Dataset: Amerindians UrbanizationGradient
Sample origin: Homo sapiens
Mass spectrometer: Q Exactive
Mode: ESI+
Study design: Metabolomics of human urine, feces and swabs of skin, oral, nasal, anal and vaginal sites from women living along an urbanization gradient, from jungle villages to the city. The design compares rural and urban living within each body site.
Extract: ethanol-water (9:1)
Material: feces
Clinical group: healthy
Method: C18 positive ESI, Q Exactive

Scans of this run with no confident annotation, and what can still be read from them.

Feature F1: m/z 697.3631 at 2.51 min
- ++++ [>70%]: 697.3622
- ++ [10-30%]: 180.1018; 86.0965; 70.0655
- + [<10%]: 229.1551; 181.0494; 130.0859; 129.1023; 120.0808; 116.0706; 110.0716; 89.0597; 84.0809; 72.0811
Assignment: Low-mass fragments fit 120.0808 C8H10N+, 116.0706 C5H10NO2+, 89.0597 C4H9O2+, 86.0965 C5H12N+, 84.0809 C5H10N+, 72.0811 C4H10N+, 70.0655 C4H8N+.

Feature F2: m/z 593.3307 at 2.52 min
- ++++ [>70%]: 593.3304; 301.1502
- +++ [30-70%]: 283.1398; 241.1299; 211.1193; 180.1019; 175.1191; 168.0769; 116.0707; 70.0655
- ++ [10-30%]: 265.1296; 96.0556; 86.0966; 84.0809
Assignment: [M+H]+ of C33H44N4O6; a weak lead is Urobilinogen, CCC1=C(C)C(Cc2[nH]c(Cc3[nH]c(CC4NC(=O)C(C)=C4CC)c(C)c3CCC(=O)O)c(CCC(=O)O)c2C)NC1=O or something close to it. A better scan would help confirm this. (p = 0.51).
Chance of each structure for C33H44N4O6 [M+H]+: Urobilinogen, CCC1=C(C)C(Cc2[nH]c(Cc3[nH]c(CC4NC(=O)C(C)=C4CC)c(C)c3CCC(=O)O)c(CCC(=O)O)c2C)NC1=O, p=0.33; not listed, p=0.67
Peak formulas, by exact mass: 593.3304 = precursor; 301.1502 = C12H21N4O5+; 283.1398 = C12H19N4O4+; 265.1296 = C12H17N4O3+; 241.1299 = C10H17N4O3+; 211.1193 = C9H15N4O2+; 180.1019 = C10H14NO2+; 175.1191 = C6H15N4O2+; 168.0769 = C7H10N3O2+; 116.0707 = C5H10NO2+; 96.0556 = C4H6N3+; 86.0966 = C5H12N+; 84.0809 = C5H10N+; 70.0655 = C4H8N+

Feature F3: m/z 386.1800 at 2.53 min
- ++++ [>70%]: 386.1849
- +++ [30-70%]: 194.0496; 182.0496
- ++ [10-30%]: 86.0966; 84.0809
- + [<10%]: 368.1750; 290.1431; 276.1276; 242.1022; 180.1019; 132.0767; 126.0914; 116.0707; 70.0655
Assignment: Low-mass fragments fit 116.0707 C5H10NO2+, 86.0966 C5H12N+, 84.0809 C5H10N+, 70.0655 C4H8N+.

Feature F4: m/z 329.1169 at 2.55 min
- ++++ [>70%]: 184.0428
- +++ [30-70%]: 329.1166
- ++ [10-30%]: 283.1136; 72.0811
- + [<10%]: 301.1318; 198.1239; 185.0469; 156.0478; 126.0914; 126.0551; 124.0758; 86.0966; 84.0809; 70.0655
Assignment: Best ion formula, uncertain: C14H21N2O5S+. (p = 0.62).
Peak formulas, by exact mass: 329.1166 = precursor; 184.0428 = C8H10NO2S+; 156.0478 = C7H10NOS+; 126.0914 = C7H12NO+; 126.0551 = C6H8NO2+; 124.0758 = C7H10NO+; 86.0966 = C5H12N+; 84.0809 = C5H10N+; 72.0811 = C4H10N+; 70.0655 = C4H8N+

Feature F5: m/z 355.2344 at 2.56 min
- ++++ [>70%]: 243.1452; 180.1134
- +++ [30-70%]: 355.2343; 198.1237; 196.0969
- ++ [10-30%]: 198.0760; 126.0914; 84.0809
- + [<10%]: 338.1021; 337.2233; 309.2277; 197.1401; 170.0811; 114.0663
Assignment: Best ion formula, uncertain: C17H31N4O4+. (p = 0.59).
Peak formulas, by exact mass: 355.2343 = precursor; 337.2233 = C17H29N4O3+; 309.2277 = C16H29N4O2+; 243.1452 = C10H19N4O3+; 198.1237 = C9H16N3O2+; 198.0760 = C9H12NO4+; 197.1401 = C9H17N4O+; 196.0969 = C10H14NO3+; 180.1134 = C9H14N3O+; 170.0811 = C8H12NO3+; 126.0914 = C7H12NO+; 114.0663 = C4H8N3O+; 84.0809 = C5H10N+

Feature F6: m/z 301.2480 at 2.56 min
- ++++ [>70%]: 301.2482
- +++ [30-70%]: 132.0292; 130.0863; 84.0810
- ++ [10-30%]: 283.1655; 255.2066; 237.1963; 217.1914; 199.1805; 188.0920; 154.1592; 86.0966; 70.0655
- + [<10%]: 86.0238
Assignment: [M+H]+ of C16H32N2O3; a weak lead is Lys-C10:0, CCCCCCCCCC(=O)NC(CCCCN)C(=O)O or something close to it. (p = 0.58).
Chance of each structure for C16H32N2O3 [M+H]+: Lys-C10:0, CCCCCCCCCC(=O)NC(CCCCN)C(=O)O, p=0.22; C10:0 N-Acyl Lysine, CCCCCCCCCC(=O)NCCCCC(N)C(=O)O, p=0.03; not listed, p=0.75
Peak formulas, by exact mass: 301.2482 = precursor; 255.2066 = C14H27N2O2+; 237.1963 = C14H25N2O+; 217.1914 = C11H25N2O2+; 199.1805 = C11H23N2O+; 154.1592 = C10H20N+; 130.0863 = C6H12NO2+; 86.0966 = C5H12N+; 86.0238 = C3H4NO2+; 84.0810 = C5H10N+; 70.0655 = C4H8N+

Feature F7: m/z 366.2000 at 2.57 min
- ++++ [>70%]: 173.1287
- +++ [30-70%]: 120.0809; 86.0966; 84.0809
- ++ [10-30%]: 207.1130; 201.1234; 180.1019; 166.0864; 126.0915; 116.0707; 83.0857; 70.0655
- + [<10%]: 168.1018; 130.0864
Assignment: [M+H]+ of C18H27N3O5; a weak lead is Leu-Ser-Phe, CC(C)CC(N)C(=O)NC(CO)C(=O)NC(Cc1ccccc1)C(=O)O or something close to it. (p = 0.52).
Peak formulas, by exact mass: 207.1130 = C11H15N2O2+; 201.1234 = C9H17N2O3+; 180.1019 = C10H14NO2+; 173.1287 = C8H17N2O2+; 168.1018 = C9H14NO2+; 166.0864 = C9H12NO2+; 130.0864 = C6H12NO2+; 126.0915 = C7H12NO+; 120.0809 = C8H10N+; 116.0707 = C5H10NO2+; 86.0966 = C5H12N+; 84.0809 = C5H10N+; 83.0857 = C6H11+; 70.0655 = C4H8N+

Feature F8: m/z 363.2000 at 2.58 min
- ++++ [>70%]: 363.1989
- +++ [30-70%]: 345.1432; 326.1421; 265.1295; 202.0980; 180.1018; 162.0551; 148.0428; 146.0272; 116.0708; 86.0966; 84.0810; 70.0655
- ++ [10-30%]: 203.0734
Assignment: Low-mass fragments fit 116.0708 C5H10NO2+, 86.0966 C5H12N+, 84.0810 C5H10N+, 70.0655 C4H8N+.

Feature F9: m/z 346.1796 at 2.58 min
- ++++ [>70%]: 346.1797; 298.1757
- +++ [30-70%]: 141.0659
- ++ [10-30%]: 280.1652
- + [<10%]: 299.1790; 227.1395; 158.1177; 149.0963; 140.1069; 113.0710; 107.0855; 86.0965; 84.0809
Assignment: Best ion formula, uncertain: C15H28N3O4S+. (p = 0.82).
Peak formulas, by exact mass: 346.1797 = precursor; 298.1757 = C14H24N3O4+; 280.1652 = C14H22N3O3+; 158.1177 = C8H16NO2+; 149.0963 = C10H13O+; 141.0659 = C6H9N2O2+; 140.1069 = C8H14NO+; 113.0710 = C5H9N2O+

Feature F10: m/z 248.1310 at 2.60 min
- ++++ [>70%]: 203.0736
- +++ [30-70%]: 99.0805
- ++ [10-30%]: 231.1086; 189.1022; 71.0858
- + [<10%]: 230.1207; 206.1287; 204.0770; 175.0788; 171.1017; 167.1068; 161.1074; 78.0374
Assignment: Ranked ion formulas (unconfirmed): C11H22NO3S+, score 0.81. Top candidate: [M+H]+ of C11H21NO3S. Assuming C11H22NO3S+: peaks explained: 203.0736 C9H15O3S+, 175.0788 C8H15O2S+, 171.1017 C9H15O3+, 167.1068 C10H15O2+, 99.0805 C6H11O+, 78.0374 C2H8NS+, 71.0858 C5H11+. Precursor loses C2H7N to 203.0736.

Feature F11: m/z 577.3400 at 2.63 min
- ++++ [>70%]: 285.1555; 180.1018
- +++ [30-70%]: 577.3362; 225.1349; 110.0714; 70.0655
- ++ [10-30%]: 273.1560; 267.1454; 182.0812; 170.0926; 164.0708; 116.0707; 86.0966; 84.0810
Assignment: Low-mass fragments fit 116.0707 C5H10NO2+, 86.0966 C5H12N+, 84.0810 C5H10N+, 70.0655 C4H8N+.

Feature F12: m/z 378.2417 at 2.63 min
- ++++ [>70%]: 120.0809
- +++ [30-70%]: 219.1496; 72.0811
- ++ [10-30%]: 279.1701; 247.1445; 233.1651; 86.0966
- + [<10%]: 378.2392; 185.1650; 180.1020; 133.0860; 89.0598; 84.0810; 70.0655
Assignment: [M+H]+ of C20H31N3O4; a weak lead is Phe-Leu-Val, CC(C)CC(NC(=O)C(N)Cc1ccccc1)C(=O)NC(C(=O)O)C(C)C or something close to it. Likely class: Polypeptides. (p = 0.52).
Peak formulas, by exact mass: 378.2392 = precursor; 279.1701 = C15H23N2O3+; 247.1445 = C14H19N2O2+; 233.1651 = C14H21N2O+; 219.1496 = C13H19N2O+; 185.1650 = C10H21N2O+; 180.1020 = C10H14NO2+; 120.0809 = C8H10N+; 86.0966 = C5H12N+; 84.0810 = C5H10N+; 72.0811 = C4H10N+; 70.0655 = C4H8N+

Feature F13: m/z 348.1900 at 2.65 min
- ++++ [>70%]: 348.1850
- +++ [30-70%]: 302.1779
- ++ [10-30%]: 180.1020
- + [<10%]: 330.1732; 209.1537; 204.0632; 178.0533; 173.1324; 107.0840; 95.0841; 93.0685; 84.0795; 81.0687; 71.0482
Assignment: Low-mass fragments fit 173.1324 C13H17+.

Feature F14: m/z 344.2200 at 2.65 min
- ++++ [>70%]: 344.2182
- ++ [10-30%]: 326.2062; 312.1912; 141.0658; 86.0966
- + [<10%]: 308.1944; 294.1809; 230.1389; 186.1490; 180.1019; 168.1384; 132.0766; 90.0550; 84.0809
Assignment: Ranked ion formulas (unconfirmed): C16H30N3O5+, score 0.46. Low-mass fragments fit 141.0658 C6H9N2O2+, 90.0550 C3H8NO2+, 86.0966 C5H12N+, 84.0809 C5H10N+.

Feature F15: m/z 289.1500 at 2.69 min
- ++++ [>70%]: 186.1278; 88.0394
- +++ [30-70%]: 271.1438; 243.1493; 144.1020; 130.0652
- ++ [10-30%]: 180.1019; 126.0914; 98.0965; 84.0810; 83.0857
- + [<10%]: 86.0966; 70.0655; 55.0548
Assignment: Low-mass fragments fit 130.0652 C9H8N+, 98.0965 C6H12N+, 88.0394 C3H6NO2+, 86.0966 C5H12N+, 84.0810 C5H10N+, 83.0857 C6H11+, 70.0655 C4H8N+, 55.0548 C4H7+.

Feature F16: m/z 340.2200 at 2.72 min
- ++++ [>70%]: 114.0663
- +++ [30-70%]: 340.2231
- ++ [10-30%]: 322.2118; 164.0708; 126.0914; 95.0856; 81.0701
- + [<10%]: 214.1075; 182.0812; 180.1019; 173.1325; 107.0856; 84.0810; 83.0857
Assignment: Low-mass fragments fit 95.0856 C7H11+, 84.0810 C5H10N+, 83.0857 C6H11+, 81.0701 C6H9+.

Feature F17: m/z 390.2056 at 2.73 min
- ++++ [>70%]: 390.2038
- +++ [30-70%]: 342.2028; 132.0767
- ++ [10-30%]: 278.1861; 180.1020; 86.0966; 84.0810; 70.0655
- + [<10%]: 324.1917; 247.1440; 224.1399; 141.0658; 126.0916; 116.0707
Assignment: Ranked ion formulas (unconfirmed): C17H32N3O5S+, score 0.12. Precursor loses CH4S to 342.2028. Low-mass fragments fit 141.0658 C6H9N2O2+, 116.0707 C5H10NO2+, 86.0966 C5H12N+, 84.0810 C5H10N+, 70.0655 C4H8N+.

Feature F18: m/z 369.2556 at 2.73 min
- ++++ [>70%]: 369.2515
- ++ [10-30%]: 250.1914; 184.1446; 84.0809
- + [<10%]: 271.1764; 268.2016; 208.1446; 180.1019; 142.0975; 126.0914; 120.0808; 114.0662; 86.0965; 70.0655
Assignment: Low-mass fragments fit 120.0808 C8H10N+, 86.0965 C5H12N+, 84.0809 C5H10N+, 70.0655 C4H8N+.

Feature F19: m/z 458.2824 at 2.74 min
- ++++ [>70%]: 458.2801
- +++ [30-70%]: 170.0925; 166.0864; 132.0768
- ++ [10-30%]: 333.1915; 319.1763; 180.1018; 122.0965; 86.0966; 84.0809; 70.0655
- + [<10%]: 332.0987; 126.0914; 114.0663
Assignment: Low-mass fragments fit 122.0965 C8H12N+, 86.0966 C5H12N+, 84.0809 C5H10N+, 70.0655 C4H8N+.

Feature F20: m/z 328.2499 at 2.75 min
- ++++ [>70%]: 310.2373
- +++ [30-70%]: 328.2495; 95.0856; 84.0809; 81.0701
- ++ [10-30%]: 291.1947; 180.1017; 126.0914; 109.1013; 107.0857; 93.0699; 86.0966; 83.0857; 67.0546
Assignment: Best ion formula, uncertain: C18H34NO4+. (p = 0.82).
Peak formulas, by exact mass: 328.2495 = precursor; 310.2373 = C18H32NO3+; 180.1017 = C10H14NO2+; 126.0914 = C7H12NO+; 109.1013 = C8H13+; 107.0857 = C8H11+; 95.0856 = C7H11+; 93.0699 = C7H9+; 86.0966 = C5H12N+; 84.0809 = C5H10N+; 83.0857 = C6H11+; 81.0701 = C6H9+; 67.0546 = C5H7+

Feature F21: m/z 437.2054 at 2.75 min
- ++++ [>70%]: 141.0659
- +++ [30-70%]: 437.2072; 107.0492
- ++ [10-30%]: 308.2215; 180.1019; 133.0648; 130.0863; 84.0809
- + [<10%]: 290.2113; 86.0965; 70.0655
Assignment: Low-mass fragments fit 141.0659 C6H9N2O2+, 84.0809 C5H10N+.

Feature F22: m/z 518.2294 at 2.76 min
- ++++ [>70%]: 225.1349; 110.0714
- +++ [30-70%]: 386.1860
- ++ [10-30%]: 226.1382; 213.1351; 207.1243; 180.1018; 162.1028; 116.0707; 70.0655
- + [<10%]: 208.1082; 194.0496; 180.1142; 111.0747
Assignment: Precursor loses C5H8O4 to 386.1860. Low-mass fragments fit 116.0707 C5H10NO2+, 70.0655 C4H8N+.

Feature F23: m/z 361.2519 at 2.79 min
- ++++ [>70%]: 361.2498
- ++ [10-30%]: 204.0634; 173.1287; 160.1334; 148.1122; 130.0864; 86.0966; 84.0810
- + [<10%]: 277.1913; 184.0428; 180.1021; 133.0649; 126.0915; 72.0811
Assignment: Low-mass fragments fit 148.1122 C10H14N+, 86.0966 C5H12N+, 84.0810 C5H10N+, 72.0811 C4H10N+.

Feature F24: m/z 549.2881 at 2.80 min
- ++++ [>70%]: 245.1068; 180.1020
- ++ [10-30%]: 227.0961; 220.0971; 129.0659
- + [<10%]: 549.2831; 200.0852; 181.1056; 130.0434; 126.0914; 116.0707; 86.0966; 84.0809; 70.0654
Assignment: Low-mass fragments fit 129.0659 C5H9N2O2+, 86.0966 C5H12N+, 84.0809 C5H10N+, 70.0654 C4H8N+.

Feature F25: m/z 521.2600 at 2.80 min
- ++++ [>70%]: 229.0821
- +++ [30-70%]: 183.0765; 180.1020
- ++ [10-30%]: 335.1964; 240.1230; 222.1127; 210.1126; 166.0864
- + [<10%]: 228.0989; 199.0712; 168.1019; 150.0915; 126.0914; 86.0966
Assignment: Low-mass fragments fit 86.0966 C5H12N+.

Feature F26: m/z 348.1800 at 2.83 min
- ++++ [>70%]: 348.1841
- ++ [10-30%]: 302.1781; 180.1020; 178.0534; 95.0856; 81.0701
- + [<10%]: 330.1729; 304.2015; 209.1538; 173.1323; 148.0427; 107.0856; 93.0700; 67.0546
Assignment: Low-mass fragments fit 173.1323 C13H17+, 107.0856 C8H11+, 95.0856 C7H11+, 93.0700 C7H9+, 81.0701 C6H9+, 67.0546 C5H7+.

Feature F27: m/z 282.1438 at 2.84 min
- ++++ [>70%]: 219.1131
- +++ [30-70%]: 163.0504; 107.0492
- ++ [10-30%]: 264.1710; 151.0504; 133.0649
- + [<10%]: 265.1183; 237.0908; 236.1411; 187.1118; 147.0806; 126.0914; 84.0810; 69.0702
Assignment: Ion C13H20N3O4+, likely [M+H]+ of C13H19N3O4; structure open. (p = 0.82).
Peak formulas, by exact mass: 265.1183 = C13H17N2O4+; 219.1131 = C12H15N2O2+; 163.0504 = C8H7N2O2+; 151.0504 = C7H7N2O2+; 147.0806 = C10H11O+; 133.0649 = C9H9O+; 126.0914 = C7H12NO+; 107.0492 = C7H7O+; 84.0810 = C5H10N+; 69.0702 = C5H9+

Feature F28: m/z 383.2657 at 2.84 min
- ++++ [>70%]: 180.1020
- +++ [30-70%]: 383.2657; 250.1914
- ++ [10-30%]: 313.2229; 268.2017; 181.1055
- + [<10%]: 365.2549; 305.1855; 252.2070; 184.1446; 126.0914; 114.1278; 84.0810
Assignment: Ion C19H35N4O4+, likely [M+H]+ of C19H34N4O4; structure open. (p = 0.79).
Peak formulas, by exact mass: 383.2657 = precursor; 313.2229 = C15H29N4O3+; 305.1855 = C17H25N2O3+; 268.2017 = C14H26N3O2+; 250.1914 = C14H24N3O+; 180.1020 = C10H14NO2+; 126.0914 = C7H12NO+; 114.1278 = C7H16N+; 84.0810 = C5H10N+

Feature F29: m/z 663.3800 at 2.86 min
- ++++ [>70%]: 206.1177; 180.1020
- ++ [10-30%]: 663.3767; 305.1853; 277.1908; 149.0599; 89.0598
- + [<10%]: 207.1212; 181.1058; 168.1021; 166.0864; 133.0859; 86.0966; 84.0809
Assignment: Low-mass fragments fit 89.0598 C4H9O2+, 84.0809 C5H10N+.
